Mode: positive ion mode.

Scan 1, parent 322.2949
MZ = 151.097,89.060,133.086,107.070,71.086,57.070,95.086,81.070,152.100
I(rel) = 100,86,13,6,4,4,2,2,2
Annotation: Likely 2-[2-(2-undecoxyethoxy)ethoxy]ethanol, CCCCCCCCCCCOCCOCCOCCO or a close isomer (C17H36O4, [M+NH4]+). Eluted at 320 s.
Structure candidates for C17H36O4 [M+NH4]+, most likely first: 71% 2-[2-(2-undecoxyethoxy)ethoxy]ethanol, CCCCCCCCCCCOCCOCCOCCO; 29% not listed
Annotated peaks: 151.097 C6H15O4+; 107.070 C4H11O3+

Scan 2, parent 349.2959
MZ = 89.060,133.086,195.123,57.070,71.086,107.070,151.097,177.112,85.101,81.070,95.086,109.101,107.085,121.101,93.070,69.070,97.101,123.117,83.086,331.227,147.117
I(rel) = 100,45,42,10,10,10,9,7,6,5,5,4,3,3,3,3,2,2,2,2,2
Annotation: [M+H]+ of C19H40O5; a weak lead is 2-[2-[2-(2-undecoxyethoxy)ethoxy]ethoxy]ethanol, CCCCCCCCCCCOCCOCCOCCOCCO or something close to it. Eluted at 320 s.
Structure candidates for C19H40O5 [M+H]+, most likely first: 54% 2-[2-[2-(2-undecoxyethoxy)ethoxy]ethoxy]ethanol, CCCCCCCCCCCOCCOCCOCCOCCO; 5% 2-[2-[2-[2-(3-methyldecoxy)ethoxy]ethoxy]ethoxy]ethanol, CCCCCCCC(C)CCOCCOCCOCCOCCO; 41% not listed
Annotated peaks: 195.123 C8H19O5+; 151.097 C6H15O4+; 107.070 C4H11O3+; 95.086 C7H11+; 85.101 C6H13+; 81.070 C6H9+; 71.086 C5H11+; 57.070 C4H9+

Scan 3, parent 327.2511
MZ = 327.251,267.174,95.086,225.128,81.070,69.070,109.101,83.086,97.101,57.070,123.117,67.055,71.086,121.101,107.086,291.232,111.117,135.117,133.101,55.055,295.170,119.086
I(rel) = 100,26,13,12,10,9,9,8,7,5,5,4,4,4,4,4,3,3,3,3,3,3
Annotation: C17H36NaO4+; most likely C17H36O4 as [M+Na]+. No structure assigned. This ion alone may not settle the call. Eluted at 321 s.
Annotated peaks: 327.251 C17H36NaO4+ (precursor); 135.117 C10H15+; 123.117 C9H15+; 119.086 C9H11+; 111.117 C8H15+; 109.101 C8H13+; 107.086 C8H11+; 97.101 C7H13+; 95.086 C7H11+; 83.086 C6H11+; 81.070 C6H9+; 71.086 C5H11+; 69.070 C5H9+; 67.055 C5H7+; 57.070 C4H9+; 55.055 C4H7+

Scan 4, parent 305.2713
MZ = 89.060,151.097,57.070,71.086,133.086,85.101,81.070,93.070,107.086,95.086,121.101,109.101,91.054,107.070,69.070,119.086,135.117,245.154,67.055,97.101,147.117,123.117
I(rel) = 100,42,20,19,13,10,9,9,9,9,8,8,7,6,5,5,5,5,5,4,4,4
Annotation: Low-mass fragments fit 95.086 C7H11+, 93.070 C7H9+, 91.054 C7H7+, 89.060 C4H9O2+, 85.101 C6H13+, 81.070 C6H9+, 71.086 C5H11+, 69.070 C5H9+, 57.070 C4H9+. Possible markers: 89.060 (polyethylene glycol unit). Eluted at 321 s.

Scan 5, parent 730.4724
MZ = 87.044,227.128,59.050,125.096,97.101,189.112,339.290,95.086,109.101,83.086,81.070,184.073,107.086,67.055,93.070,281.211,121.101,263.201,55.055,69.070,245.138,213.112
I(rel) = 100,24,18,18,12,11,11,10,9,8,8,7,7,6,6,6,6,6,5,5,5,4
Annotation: Candidate ion formulas, none certain: C38H68NO12+, score 0.52. If C38H68NO12+: fragment formulas: 339.290 C21H39O3+, 281.211 C17H29O3+, 263.201 C17H27O2+, 245.138 C12H21O5+, 227.128 C12H19O4+, 213.112 C11H17O4+, 189.112 C9H17O4+, 109.101 C8H13+, 107.086 C8H11+, 97.101 C7H13+, 95.086 C7H11+, 93.070 C7H9+, 87.044 C4H7O2+, 83.086 C6H11+, 81.070 C6H9+, 69.070 C5H9+, 67.055 C5H7+, 59.050 C3H7O+, 55.055 C4H7+. Eluted at 321 s.

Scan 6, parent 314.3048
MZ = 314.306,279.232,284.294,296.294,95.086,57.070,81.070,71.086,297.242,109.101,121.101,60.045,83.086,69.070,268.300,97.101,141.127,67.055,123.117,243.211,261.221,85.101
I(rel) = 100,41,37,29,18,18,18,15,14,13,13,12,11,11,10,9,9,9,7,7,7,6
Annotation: Ion formula probably C19H40NO2+. A better scan would help confirm this. Eluted at 322 s.
Annotated peaks: 314.306 C19H40NO2+ (precursor); 296.294 C19H38NO+ (H2O lost); 284.294 C18H38NO+ (CH2O lost); 268.300 C18H38N+ (CH2O2 lost); 141.127 C9H17O+; 123.117 C9H15+; 109.101 C8H13+; 97.101 C7H13+; 95.086 C7H11+; 85.101 C6H13+; 83.086 C6H11+; 81.070 C6H9+; 71.086 C5H11+; 69.070 C5H9+; 67.055 C5H7+; 60.045 C2H6NO+; 57.070 C4H9+

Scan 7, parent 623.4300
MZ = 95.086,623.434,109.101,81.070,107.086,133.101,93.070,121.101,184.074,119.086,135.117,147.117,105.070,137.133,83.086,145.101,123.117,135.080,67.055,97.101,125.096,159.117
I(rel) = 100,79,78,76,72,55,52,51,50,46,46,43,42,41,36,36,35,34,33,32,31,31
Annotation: Candidate ion formulas, none certain: C39H59O6+, score 0.66. If C39H59O6+: assigned ions: 159.117 C12H15+, 147.117 C11H15+, 145.101 C11H13+, 137.133 C10H17+, 135.117 C10H15+, 123.117 C9H15+, 119.086 C9H11+, 109.101 C8H13+, 107.086 C8H11+, 105.070 C8H9+, 97.101 C7H13+, 95.086 C7H11+, 93.070 C7H9+, 83.086 C6H11+, 81.070 C6H9+, 67.055 C5H7+. Eluted at 322 s.

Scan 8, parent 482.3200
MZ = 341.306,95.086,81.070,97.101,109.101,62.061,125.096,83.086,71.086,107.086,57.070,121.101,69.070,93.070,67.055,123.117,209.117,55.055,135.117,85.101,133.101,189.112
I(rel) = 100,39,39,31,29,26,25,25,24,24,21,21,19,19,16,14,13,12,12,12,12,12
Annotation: Low-mass fragments fit 135.117 C10H15+, 123.117 C9H15+, 109.101 C8H13+, 107.086 C8H11+, 97.101 C7H13+, 95.086 C7H11+, 93.070 C7H9+, 85.101 C6H13+, 83.086 C6H11+, 81.070 C6H9+, 71.086 C5H11+, 69.070 C5H9+, 67.055 C5H7+, 62.061 C2H8NO+, 57.070 C4H9+, 55.055 C4H7+. Eluted at 323 s.

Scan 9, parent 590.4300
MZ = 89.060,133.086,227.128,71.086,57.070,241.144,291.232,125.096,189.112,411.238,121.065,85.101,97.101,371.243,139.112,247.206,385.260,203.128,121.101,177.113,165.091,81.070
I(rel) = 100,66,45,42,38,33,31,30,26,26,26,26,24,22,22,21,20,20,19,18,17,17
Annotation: C31H60NO9+; most likely C31H56O9 as [M+NH4]+. No structure assigned. Eluted at 323 s.
Structure candidates for C31H56O9 [M+NH4]+, most likely first: 22% CCCCCCCCCc1ccc(OCCOCCOCCOCCOCCOCCOCCOCCO)cc1; 5% CCCCCCC(C)(C)c1ccc(OCCOCCOCCOCCOCCOCCOCCOCCO)cc1; 73% not listed
Annotated peaks: 385.260 C21H37O6+; 371.243 C20H35O6+; 291.232 C19H31O2+; 247.206 C17H27O+; 241.144 C13H21O4+; 227.128 C12H19O4+; 203.128 C10H19O4+; 189.112 C9H17O4+; 165.091 C10H13O2+; 139.112 C9H15O+; 121.065 C8H9O+; 97.101 C7H13+; 85.101 C6H13+; 81.070 C6H9+; 71.086 C5H11+; 57.070 C4H9+

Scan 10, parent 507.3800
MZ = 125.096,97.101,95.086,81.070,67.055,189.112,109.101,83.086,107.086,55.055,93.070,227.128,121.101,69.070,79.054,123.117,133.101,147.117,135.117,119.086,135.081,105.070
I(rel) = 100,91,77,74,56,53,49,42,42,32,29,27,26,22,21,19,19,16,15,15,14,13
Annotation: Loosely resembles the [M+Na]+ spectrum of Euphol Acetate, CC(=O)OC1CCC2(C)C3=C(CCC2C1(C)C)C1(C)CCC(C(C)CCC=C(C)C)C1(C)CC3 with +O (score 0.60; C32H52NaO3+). Low-mass fragments fit 147.117 C11H15+, 135.117 C10H15+, 123.117 C9H15+, 119.086 C9H11+, 109.101 C8H13+, 107.086 C8H11+, 105.070 C8H9+, 97.101 C7H13+, 95.086 C7H11+, 93.070 C7H9+, 83.086 C6H11+, 81.070 C6H9+, 79.054 C6H7+, 69.070 C5H9+, 67.055 C5H7+, 55.055 C4H7+. Eluted at 323 s.

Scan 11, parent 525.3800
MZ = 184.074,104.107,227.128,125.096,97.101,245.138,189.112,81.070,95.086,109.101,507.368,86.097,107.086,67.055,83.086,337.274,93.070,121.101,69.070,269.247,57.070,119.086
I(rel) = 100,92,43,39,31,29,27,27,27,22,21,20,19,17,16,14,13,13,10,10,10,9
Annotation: Precursor loses H2O to 507.368. Low-mass fragments fit 119.086 C9H11+, 109.101 C8H13+, 107.086 C8H11+, 104.107 C5H14NO+, 97.101 C7H13+, 95.086 C7H11+, 93.070 C7H9+, 86.097 C5H12N+, 83.086 C6H11+, 81.070 C6H9+, 69.070 C5H9+, 67.055 C5H7+, 57.070 C4H9+. Possible markers: 104.107 (choline). Eluted at 324 s.

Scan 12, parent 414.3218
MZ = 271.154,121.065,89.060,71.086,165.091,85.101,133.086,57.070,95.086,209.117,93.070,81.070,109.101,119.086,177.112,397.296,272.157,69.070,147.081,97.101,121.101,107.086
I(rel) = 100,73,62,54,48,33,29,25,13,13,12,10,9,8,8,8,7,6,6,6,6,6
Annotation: [M+NH4]+ of C23H40O5; a weak lead is nonoxynol 4, CCCCCCCCCc1ccc(OCCOCCOCCOCCO)cc1 or something close to it. Eluted at 325 s.
Structure candidates for C23H40O5 [M+NH4]+, most likely first: 30% CCCCCCC(C)(C)c1ccc(OCCOCCOCCOCCO)cc1; 19% nonoxynol 4, CCCCCCCCCc1ccc(OCCOCCOCCOCCO)cc1; 51% not listed
Annotated peaks: 397.296 C23H41O5+ (NH3 lost); 271.154 C14H23O5+; 209.117 C12H17O3+; 165.091 C10H13O2+; 147.081 C10H11O+; 121.065 C8H9O+; 119.086 C9H11+; 109.101 C8H13+; 107.086 C8H11+; 97.101 C7H13+; 95.086 C7H11+; 93.070 C7H9+; 85.101 C6H13+; 81.070 C6H9+; 71.086 C5H11+; 69.070 C5H9+; 57.070 C4H9+

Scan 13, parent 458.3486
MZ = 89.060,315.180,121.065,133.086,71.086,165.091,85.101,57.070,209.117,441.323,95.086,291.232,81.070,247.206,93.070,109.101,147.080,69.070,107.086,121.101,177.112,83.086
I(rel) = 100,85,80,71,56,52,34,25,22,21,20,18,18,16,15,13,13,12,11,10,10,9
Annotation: [M+NH4]+ of C25H44O6; a weak lead is CCCCCCCCCc1ccc(OCCOCCOCCOCCOCCO)cc1 or something close to it. Eluted at 325 s.
Structure candidates for C25H44O6 [M+NH4]+, most likely first: 28% CCCCCCC(C)(C)c1ccc(OCCOCCOCCOCCOCCO)cc1; 14% CCCCCCCCCc1ccc(OCCOCCOCCOCCOCCO)cc1; 58% not listed
Annotated peaks: 441.323 C25H45O6+ (NH3 lost); 315.180 C16H27O6+; 247.206 C17H27O+; 209.117 C12H17O3+; 165.091 C10H13O2+; 147.080 C10H11O+; 121.065 C8H9O+; 109.101 C8H13+; 107.086 C8H11+; 95.086 C7H11+; 93.070 C7H9+; 85.101 C6H13+; 83.086 C6H11+; 81.070 C6H9+; 71.086 C5H11+; 69.070 C5H9+; 57.070 C4H9+

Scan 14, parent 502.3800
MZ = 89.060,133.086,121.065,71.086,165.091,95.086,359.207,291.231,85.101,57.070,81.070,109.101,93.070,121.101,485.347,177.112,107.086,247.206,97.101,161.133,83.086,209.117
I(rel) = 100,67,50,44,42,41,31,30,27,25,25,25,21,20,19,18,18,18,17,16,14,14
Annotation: Low-mass fragments fit 161.133 C12H17+, 121.065 C8H9O+, 109.101 C8H13+, 107.086 C8H11+, 97.101 C7H13+, 95.086 C7H11+, 93.070 C7H9+, 89.060 C4H9O2+, 85.101 C6H13+, 83.086 C6H11+, 81.070 C6H9+, 71.086 C5H11+, 57.070 C4H9+. Possible markers: 89.060 (polyethylene glycol unit). Eluted at 325 s.

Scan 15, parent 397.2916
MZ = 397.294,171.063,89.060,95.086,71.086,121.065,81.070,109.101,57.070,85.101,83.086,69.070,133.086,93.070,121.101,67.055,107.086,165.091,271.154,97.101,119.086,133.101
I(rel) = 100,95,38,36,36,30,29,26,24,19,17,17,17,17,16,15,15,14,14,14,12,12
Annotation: Low-mass fragments fit 121.065 C8H9O+, 119.086 C9H11+, 109.101 C8H13+, 107.086 C8H11+, 97.101 C7H13+, 95.086 C7H11+, 93.070 C7H9+, 89.060 C4H9O2+, 85.101 C6H13+, 83.086 C6H11+, 81.070 C6H9+, 71.086 C5H11+, 69.070 C5H9+, 67.055 C5H7+, 57.070 C4H9+. Possible markers: 89.060 (polyethylene glycol unit). Eluted at 326 s.

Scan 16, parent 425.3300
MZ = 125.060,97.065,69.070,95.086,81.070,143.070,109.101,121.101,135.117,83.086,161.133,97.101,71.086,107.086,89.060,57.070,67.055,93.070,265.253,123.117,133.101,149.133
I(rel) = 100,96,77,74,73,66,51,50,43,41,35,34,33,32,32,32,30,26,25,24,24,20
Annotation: Low-mass fragments fit 161.133 C12H17+, 149.133 C11H17+, 143.070 C7H11O3+, 135.117 C10H15+, 125.060 C7H9O2+, 123.117 C9H15+, 109.101 C8H13+, 107.086 C8H11+, 97.101 C7H13+, 97.065 C6H9O+, 95.086 C7H11+, 93.070 C7H9+, 89.060 C4H9O2+, 83.086 C6H11+, 81.070 C6H9+, 71.086 C5H11+, 69.070 C5H9+, 67.055 C5H7+, 57.070 C4H9+. Possible markers: 89.060 (polyethylene glycol unit). Eluted at 326 s.

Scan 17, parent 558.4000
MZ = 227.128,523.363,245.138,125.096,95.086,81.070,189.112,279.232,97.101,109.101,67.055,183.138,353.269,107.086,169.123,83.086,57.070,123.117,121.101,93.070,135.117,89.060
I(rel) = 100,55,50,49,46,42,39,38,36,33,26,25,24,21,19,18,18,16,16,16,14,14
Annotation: Ion formula probably C30H56NO8+. Eluted at 327 s.
Annotated peaks: 523.363 C30H51O7+ (H2O + NH3 lost); 353.269 C21H37O4+; 279.232 C18H31O2+; 245.138 C12H21O5+; 227.128 C12H19O4+; 189.112 C9H17O4+; 183.138 C11H19O2+; 169.123 C10H17O2+; 135.117 C10H15+; 123.117 C9H15+; 109.101 C8H13+; 107.086 C8H11+; 97.101 C7H13+; 95.086 C7H11+; 93.070 C7H9+; 83.086 C6H11+; 81.070 C6H9+; 67.055 C5H7+; 57.070 C4H9+

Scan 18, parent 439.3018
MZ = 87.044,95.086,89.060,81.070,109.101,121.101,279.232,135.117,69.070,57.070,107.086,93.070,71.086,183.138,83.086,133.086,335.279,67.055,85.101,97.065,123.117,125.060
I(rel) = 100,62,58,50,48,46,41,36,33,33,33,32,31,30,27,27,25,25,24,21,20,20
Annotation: Candidate ion formulas, none certain: C20H43N2O8+, score 0.49. Low-mass fragments fit 135.117 C10H15+, 125.060 C7H9O2+, 123.117 C9H15+, 109.101 C8H13+, 107.086 C8H11+, 97.065 C6H9O+, 95.086 C7H11+, 93.070 C7H9+, 89.060 C4H9O2+, 87.044 C4H7O2+, 85.101 C6H13+, 83.086 C6H11+, 81.070 C6H9+, 71.086 C5H11+, 69.070 C5H9+, 67.055 C5H7+, 57.070 C4H9+. Possible markers: 89.060 (polyethylene glycol unit). Eluted at 327 s.

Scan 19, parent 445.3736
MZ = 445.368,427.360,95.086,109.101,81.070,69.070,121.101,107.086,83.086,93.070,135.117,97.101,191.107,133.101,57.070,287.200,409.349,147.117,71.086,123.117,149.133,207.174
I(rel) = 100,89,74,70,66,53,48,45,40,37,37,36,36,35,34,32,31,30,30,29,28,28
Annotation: Low-mass fragments fit 149.133 C11H17+, 147.117 C11H15+, 135.117 C10H15+, 123.117 C9H15+, 109.101 C8H13+, 107.086 C8H11+, 97.101 C7H13+, 95.086 C7H11+, 93.070 C7H9+, 83.086 C6H11+, 81.070 C6H9+, 71.086 C5H11+, 69.070 C5H9+, 57.070 C4H9+. Eluted at 327 s.

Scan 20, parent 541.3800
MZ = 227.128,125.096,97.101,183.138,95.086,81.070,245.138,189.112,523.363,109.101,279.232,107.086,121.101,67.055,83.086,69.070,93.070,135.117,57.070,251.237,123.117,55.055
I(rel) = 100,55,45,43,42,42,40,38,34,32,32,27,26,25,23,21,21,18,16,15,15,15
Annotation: Low-mass fragments fit 135.117 C10H15+, 123.117 C9H15+, 109.101 C8H13+, 107.086 C8H11+, 97.101 C7H13+, 95.086 C7H11+, 93.070 C7H9+, 83.086 C6H11+, 81.070 C6H9+, 69.070 C5H9+, 67.055 C5H7+, 57.070 C4H9+, 55.055 C4H7+. Eluted at 328 s.

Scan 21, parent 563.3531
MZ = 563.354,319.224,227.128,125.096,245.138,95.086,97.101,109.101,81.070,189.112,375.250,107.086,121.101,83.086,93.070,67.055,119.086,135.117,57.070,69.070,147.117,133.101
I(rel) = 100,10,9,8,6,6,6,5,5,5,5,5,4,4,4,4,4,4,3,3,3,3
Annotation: C30H52NaO8+; most likely C30H52O8 as [M+Na]+. No structure assigned. A better scan would help confirm this. Eluted at 328 s.
Annotated peaks: 563.354 C30H52NaO8+ (precursor); 375.250 C21H36NaO4+; 319.224 C18H32NaO3+; 245.138 C12H21O5+; 227.128 C12H19O4+; 189.112 C9H17O4+; 147.117 C11H15+; 135.117 C10H15+; 119.086 C9H11+; 109.101 C8H13+; 107.086 C8H11+; 97.101 C7H13+; 95.086 C7H11+; 93.070 C7H9+; 83.086 C6H11+; 81.070 C6H9+; 69.070 C5H9+; 67.055 C5H7+; 57.070 C4H9+

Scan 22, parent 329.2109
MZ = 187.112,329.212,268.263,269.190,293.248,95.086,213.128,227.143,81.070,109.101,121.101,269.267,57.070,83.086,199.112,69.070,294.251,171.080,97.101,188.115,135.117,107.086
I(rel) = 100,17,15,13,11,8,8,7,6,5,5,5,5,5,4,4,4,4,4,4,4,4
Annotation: [M+H]+ of C21H28O3; a weak lead is methyl 7-oxodehydroabietate, COC(=O)C1(C)CCCC2(C)c3ccc(C(C)C)cc3C(=O)CC12 or something close to it. Eluted at 328 s.
Structure candidates for C21H28O3 [M+H]+, most likely first: 36% methyl 7-oxodehydroabietate, COC(=O)C1(C)CCCC2(C)c3ccc(C(C)C)cc3C(=O)CC12; 6% COC(=O)C1(C)CCCC2(C)c3cc(O)c(C(C)C)cc3C=CC12; 5% C=C(C)c1cc(O)cc2c1CCC1C(C)(C(=O)OC)CCCC21C; 53% not listed
Annotated peaks: 329.212 C21H29O3+ (precursor); 269.190 C19H25O+ (C2H4O2 lost); 227.143 C16H19O+; 213.128 C15H17O+; 199.112 C14H15O+; 187.112 C13H15O+; 109.101 C8H13+; 95.086 C7H11+; 83.086 C6H11+; 81.070 C6H9+; 69.070 C5H9+; 57.070 C4H9+

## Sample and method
Organism: Homo sapiens
MS platform: Q Exactive
Preparation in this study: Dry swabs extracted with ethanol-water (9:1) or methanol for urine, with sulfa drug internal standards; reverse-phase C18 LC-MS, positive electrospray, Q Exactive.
Method: C18 positive ESI, Q Exactive
Material: oral cavity
Clinical group: healthy
Extract: ethanol-water (9:1)
Title: Amerindians UrbanizationGradient
Accession: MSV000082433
